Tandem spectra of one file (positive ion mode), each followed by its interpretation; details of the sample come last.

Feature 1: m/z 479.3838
479.3839 : 100 <precursor>,
425.3520 : 51 <C28H45N2O+ (loss of 3 H2O)>,
443.3613 : 31 <C28H47N2O2+ (loss of 2 H2O)>,
461.3698 : 22 <C28H49N2O3+ (loss of H2O)>,
408.3250 : 18 <C28H42NO+ (loss of H9NO3)>,
444.3623 : 17,
426.3528 : 17,
409.3289 : 15 <C25H45O4+ (loss of C3H6N2)>,
337.2499 : 14 <C19H33N2O3+>,
293.2247 : 11,
213.1659 : 10,
427.3481 : 9,
462.3769 : 8,
338.2544 : 8 <C19H34N2O3+•>,
227.1421 : 8 <C16H19O+>,
359.1610 : 7,
343.1628 : 7,
319.2411 : 6
Result: [M+H]+ of C28H50N2O4; probably Putrescine-CA, CC(CCC(=O)NCCCCN)C1CCC2C3C(O)CC4CC(O)CCC4(C)C3CC(O)C12C or a near isomer. Eluted at 5.8 min.
Chance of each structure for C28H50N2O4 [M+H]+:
0.47 Putrescine-CA, CC(CCC(=O)NCCCCN)C1CCC2C3C(O)CC4CC(O)CCC4(C)C3CC(O)C12C
0.03 CC(CCC(=O)NCCCCN)C1CCC2C3C(O)C(O)C4CC(O)CCC4(C)C3CCC12C (in silico)
0.50 something else

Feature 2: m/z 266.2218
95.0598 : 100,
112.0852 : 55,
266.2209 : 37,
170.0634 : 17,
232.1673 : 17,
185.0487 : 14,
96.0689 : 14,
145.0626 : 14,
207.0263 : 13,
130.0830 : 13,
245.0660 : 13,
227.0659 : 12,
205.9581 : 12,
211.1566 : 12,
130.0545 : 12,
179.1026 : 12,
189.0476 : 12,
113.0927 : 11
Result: Ion formula probably C15H28N3O+. Much of the strong signal is not assigned to this ion. Eluted at 5.9 min.

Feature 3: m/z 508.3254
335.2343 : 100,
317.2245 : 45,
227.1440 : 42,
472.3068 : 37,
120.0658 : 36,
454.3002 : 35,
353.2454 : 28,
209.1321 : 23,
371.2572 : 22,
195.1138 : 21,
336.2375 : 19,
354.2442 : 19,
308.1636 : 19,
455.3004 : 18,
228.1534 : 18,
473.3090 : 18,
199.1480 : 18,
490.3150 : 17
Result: Ion formula probably C28H46NO7+. Eluted at 5.9 min.

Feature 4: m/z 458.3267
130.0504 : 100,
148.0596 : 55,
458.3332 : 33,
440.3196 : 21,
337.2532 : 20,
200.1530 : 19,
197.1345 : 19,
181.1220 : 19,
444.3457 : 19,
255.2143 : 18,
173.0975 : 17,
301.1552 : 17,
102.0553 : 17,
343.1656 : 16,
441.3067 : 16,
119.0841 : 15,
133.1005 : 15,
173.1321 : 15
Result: Low-mass fragments fit 173.1321 C13H17+, 133.1005 C10H13+, 130.0504 C5H8NO3+, 102.0553 C4H8NO2+. Eluted at 5.9 min.

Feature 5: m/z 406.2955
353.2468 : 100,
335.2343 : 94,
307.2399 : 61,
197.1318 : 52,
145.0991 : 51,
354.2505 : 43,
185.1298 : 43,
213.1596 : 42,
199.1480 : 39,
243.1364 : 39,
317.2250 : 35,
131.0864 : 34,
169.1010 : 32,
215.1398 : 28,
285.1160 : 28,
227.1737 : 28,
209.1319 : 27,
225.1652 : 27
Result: Ion formula C24H40NO4+; adduct and structure open. Eluted at 5.9 min.

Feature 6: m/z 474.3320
420.3012 : 100 <C27H38N3O+ (loss of 3 H2O)>,
402.2876 : 68,
343.1653 : 64,
474.3342 : 56 <precursor>,
438.3129 : 55 <C27H40N3O2+ (loss of 2 H2O)>,
337.2477 : 54 <C19H33N2O3+>,
345.2170 : 48 <C20H29N2O3+>,
421.3089 : 40 <C27H39N3O+•>,
303.0802 : 37,
471.3367 : 32,
319.2377 : 32 <C19H31N2O2+>,
456.3192 : 30 <C27H42N3O3+ (loss of H2O)>,
229.1539 : 29 <C11H21N2O3+>,
344.1601 : 27,
202.0676 : 24,
457.3238 : 24,
137.0603 : 24 <C8H9O2+>,
147.1179 : 24
Result: Ion formula probably C27H44N3O4+. Eluted at 6.0 min.

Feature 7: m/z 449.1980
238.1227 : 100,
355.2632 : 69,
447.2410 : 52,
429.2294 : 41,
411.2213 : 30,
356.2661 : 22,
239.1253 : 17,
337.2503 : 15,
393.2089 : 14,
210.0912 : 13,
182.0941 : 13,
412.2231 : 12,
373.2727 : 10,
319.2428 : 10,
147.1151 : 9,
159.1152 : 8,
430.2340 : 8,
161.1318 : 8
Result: [M+H]+ of C27H29ClN2O2, probably NC(=O)C(CCN1CCC(O)(c2ccc(Cl)cc2)CC1)(c1ccccc1)c1ccccc1. Much of the strong signal is not assigned to this ion. Eluted at 6.0 min.

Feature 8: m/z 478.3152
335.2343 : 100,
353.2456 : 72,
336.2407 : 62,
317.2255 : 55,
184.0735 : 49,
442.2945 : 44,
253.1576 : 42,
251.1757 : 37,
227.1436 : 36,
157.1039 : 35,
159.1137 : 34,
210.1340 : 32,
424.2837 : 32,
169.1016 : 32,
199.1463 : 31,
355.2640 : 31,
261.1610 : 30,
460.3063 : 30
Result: Neutral losses: H2O to 460.3063, 2 H2O to 442.2945, 3 H2O to 424.2837. Low-mass fragments fit 169.1016 C13H13+. Eluted at 6.2 min.

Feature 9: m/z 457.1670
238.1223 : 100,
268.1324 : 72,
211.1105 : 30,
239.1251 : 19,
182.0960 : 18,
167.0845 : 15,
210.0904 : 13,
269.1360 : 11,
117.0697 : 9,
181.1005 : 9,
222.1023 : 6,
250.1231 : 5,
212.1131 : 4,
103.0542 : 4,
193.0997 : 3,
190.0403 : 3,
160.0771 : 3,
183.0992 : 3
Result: Low-mass fragments fit 117.0697 C9H9+. Eluted at 6.2 min.

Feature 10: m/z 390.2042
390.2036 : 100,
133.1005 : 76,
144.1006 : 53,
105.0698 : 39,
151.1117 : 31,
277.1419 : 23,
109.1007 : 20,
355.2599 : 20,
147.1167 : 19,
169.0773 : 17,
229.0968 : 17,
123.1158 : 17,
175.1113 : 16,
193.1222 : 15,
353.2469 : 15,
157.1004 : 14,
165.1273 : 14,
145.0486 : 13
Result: Ranked ion formulas (unconfirmed): C18H33NO6P+, score 0.13. Low-mass fragments fit 157.1004 C12H13+, 147.1167 C11H15+, 133.1005 C10H13+, 109.1007 C8H13+, 105.0698 C8H9+. Eluted at 6.3 min.

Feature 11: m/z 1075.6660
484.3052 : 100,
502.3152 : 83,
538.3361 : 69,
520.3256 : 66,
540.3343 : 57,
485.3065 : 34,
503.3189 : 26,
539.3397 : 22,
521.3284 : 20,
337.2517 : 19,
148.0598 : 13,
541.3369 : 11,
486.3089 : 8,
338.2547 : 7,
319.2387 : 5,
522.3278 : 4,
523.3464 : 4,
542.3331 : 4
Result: Ion formula C58H95N2O16+; adduct and structure open. Eluted at 6.3 min.

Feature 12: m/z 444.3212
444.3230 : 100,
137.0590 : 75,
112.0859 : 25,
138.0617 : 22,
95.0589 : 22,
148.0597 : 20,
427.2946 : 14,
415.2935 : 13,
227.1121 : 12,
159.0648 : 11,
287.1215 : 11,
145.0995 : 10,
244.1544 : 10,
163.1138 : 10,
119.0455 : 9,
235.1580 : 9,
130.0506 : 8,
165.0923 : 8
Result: Ion formula probably C26H42N3O3+. This scan alone may not settle the call. Eluted at 6.4 min.

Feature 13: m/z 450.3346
450.3349 : 100 <precursor>,
154.0984 : 59,
391.2983 : 24,
95.0608 : 22 <C5H7N2+>,
112.0865 : 13 <C5H10N3+>,
136.0873 : 13 <C7H10N3+>,
408.3239 : 11 <C23H42N3O3+ (loss of C2H2O)>,
392.3013 : 8,
113.0719 : 7 <C5H9N2O+>,
155.1008 : 6,
321.2577 : 4 <C24H33+>,
432.3238 : 4 <C25H42N3O3+ (loss of H2O)>,
139.1124 : 4 <C9H15O+>,
131.0844 : 4 <C10H11+>,
279.1710 : 4 <C15H23N2O3+>,
159.1171 : 3 <C12H15+>,
433.3250 : 3,
409.3284 : 3
Result: Ion formula probably C25H44N3O4+. Eluted at 6.5 min.

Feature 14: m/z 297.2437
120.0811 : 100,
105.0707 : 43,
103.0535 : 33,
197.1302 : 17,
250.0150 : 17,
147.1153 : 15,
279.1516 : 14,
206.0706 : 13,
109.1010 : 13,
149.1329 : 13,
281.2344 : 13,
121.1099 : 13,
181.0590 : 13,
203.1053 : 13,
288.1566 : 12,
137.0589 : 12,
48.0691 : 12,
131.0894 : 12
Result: Low-mass fragments fit 149.1329 C11H17+, 109.1010 C8H13+. Eluted at 6.5 min.

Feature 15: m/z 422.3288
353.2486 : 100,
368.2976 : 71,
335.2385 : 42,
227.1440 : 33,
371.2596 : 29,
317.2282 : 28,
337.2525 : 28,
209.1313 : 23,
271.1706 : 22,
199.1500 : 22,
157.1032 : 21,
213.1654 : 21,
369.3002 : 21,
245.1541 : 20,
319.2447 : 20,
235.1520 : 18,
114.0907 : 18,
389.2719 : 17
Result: Ion formula probably C25H44NO4+. This scan alone may not settle the call. Eluted at 6.6 min.

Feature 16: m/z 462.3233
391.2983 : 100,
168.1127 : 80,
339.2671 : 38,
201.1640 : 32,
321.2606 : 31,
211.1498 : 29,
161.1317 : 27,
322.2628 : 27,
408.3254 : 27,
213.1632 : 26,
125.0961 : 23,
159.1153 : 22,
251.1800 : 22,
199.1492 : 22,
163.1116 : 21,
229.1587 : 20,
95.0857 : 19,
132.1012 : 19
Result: Ion formula probably C27H44NO5+. Another ion of the same compound would help confirm this. Eluted at 6.7 min.

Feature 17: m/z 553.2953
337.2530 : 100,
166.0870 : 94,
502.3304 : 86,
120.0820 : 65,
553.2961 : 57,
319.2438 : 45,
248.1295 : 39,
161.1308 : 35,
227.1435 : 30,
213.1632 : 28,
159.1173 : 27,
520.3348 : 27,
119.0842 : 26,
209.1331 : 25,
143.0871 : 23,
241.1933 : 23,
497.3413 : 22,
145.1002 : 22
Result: Low-mass fragments fit 166.0870 C9H12NO2+, 159.1173 C12H15+. Eluted at 6.8 min.

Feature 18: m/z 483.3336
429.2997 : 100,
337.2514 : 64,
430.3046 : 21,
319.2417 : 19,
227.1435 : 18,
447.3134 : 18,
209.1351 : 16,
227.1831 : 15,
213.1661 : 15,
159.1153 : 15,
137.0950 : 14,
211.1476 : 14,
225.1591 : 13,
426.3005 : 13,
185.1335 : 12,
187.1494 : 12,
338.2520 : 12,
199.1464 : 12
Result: Neutral losses: 2 H2O to 447.3134, 3 H2O to 429.2997. Eluted at 6.8 min.

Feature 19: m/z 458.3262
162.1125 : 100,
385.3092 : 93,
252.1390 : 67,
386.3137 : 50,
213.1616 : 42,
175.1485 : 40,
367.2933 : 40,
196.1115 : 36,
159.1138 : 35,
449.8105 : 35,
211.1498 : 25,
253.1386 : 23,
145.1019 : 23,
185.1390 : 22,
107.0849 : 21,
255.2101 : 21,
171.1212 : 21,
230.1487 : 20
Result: Ion formula probably C28H44NO4+. Eluted at 6.9 min.

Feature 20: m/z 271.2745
254.2472 : 100 <C16H32NO+ (loss of NH3)>,
183.1704 : 35,
255.2493 : 34,
200.2011 : 20 <C12H26NO+ (loss of C4H9N)>,
184.1793 : 15,
95.0858 : 12 <C7H11+>,
53.0610 : 10,
197.0912 : 10,
159.1166 : 10,
214.1095 : 10,
271.2719 : 10 <precursor>,
201.2058 : 9,
244.1688 : 9,
220.1259 : 9,
111.0809 : 9 <C7H11O+>,
138.9846 : 9,
139.0692 : 9,
91.0527 : 9
Result: Tentatively putrescine-C12:0, CCCCCCCCCCCC(=O)NCCCCN or a related isomer (C16H34N2O, [M+H]+). Eluted at 6.9 min.
Chance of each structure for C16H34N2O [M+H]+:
0.45 putrescine-C12:0, CCCCCCCCCCCC(=O)NCCCCN
0.03 CCCCCCCCCCCCC(=O)NCCCN (in silico)
0.52 something else

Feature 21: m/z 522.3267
450.2996 : 100,
468.3102 : 57,
251.1786 : 52 <C19H23+>,
118.0831 : 40,
173.1303 : 37,
186.0753 : 33 <C8H12NO4+>,
486.3292 : 32,
157.1050 : 31 <C9H17S+>,
347.2684 : 30,
353.2443 : 27,
147.1156 : 27 <C11H15+>,
140.0687 : 26,
319.2420 : 26,
472.3266 : 25,
351.3037 : 24 <C26H39+>,
429.2610 : 24 <C26H37O5+ (loss of C3H11NS)>,
107.0827 : 23,
379.3001 : 22
Result: Ion formula probably C29H48NO5S+. This scan alone may not settle the call. Eluted at 7.0 min.

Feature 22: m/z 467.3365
413.3049 : 100 <C27H41O3+ (loss of 3 H2O)>,
337.2516 : 66 <C24H33O+>,
319.2381 : 30,
414.3077 : 27,
227.1426 : 18 <C16H19O+>,
211.1493 : 14 <C16H19+>,
338.2550 : 14,
213.1625 : 14 <C16H21+>,
227.1790 : 13 <C17H23+>,
209.1314 : 13 <C16H17+>,
215.1802 : 12 <C16H23+>,
159.1143 : 11,
161.1302 : 11,
199.1460 : 10,
210.1357 : 9,
171.1162 : 9 <C13H15+>,
225.1627 : 9 <C17H21+>,
175.1112 : 9 <C12H15O+>
Result: [M+H]+ of C27H46O6; probably CC(CCC(=O)OCCCO)C1CCC2C3C(O)CC4CC(O)CCC4(C)C3CC(O)C12C or a near isomer. Eluted at 7.4 min.
Chance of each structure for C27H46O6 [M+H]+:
0.30 COCCOC(=O)CCC(C)C1CCC2C3C(O)CC4CC(O)CCC4(C)C3CC(O)C12C
0.21 CC(CCC(=O)OCCCO)C1CCC2C3C(O)CC4CC(O)CCC4(C)C3CC(O)C12C
0.03 CC(CCC(=O)OCC(O)CO)C1CCC2C3CCC4CC(O)CCC4(C)C3CC(O)C12C (in silico)
0.46 something else

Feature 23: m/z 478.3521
442.3300 : 100 <C28H44NO3+ (loss of 2 H2O)>,
339.2653 : 44,
104.0706 : 37 <C4H10NO2+>,
201.1621 : 37 <C15H21+>,
443.3360 : 26,
161.1320 : 23 <C12H17+>,
175.1495 : 23,
460.3451 : 22,
163.1107 : 22 <C11H15O+>,
186.1115 : 22 <C9H16NO3+>,
215.1771 : 20,
280.1911 : 15 <C16H26NO3+>,
131.0831 : 15,
133.1019 : 15 <C10H13+>,
149.1303 : 15,
243.2091 : 12 <C18H27+>,
177.1270 : 12 <C12H17O+>,
217.1562 : 12
Result: Tentatively gamma-aminobutyroursodeoxycholic acid, CC(CCC(=O)NCCCC(=O)O)C1CCC2C3C(O)CC4CC(O)CCC4(C)C3CCC12C or a related isomer (C28H47NO5, [M+H]+). Eluted at 7.4 min.

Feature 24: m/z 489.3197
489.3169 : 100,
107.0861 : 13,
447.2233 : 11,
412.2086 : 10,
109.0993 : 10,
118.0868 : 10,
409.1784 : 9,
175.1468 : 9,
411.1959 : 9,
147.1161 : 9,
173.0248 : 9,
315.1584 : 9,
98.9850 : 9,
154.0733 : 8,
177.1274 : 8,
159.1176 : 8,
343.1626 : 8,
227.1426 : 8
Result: Ion formula probably C27H46NaO6+. This scan alone may not settle the call. Eluted at 7.4 min.

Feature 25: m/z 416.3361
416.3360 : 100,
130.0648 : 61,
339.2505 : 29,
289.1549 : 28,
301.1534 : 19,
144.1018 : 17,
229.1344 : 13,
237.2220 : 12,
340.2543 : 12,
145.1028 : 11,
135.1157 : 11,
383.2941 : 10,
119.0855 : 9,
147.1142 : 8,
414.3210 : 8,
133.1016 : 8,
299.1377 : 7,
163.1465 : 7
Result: Low-mass fragments fit 133.1016 C10H13+, 130.0648 C9H8N+, 119.0855 C9H11+. Eluted at 7.5 min.

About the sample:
Organisms in the study include: Homo sapiens, Rattus norvegicus
MS platform: maXis
Preparation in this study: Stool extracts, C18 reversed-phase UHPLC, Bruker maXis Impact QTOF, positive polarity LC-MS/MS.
Sample metadata: material: stool; method: C18 RP-UHPLC, positive mode, Bruker maXis Impact
Data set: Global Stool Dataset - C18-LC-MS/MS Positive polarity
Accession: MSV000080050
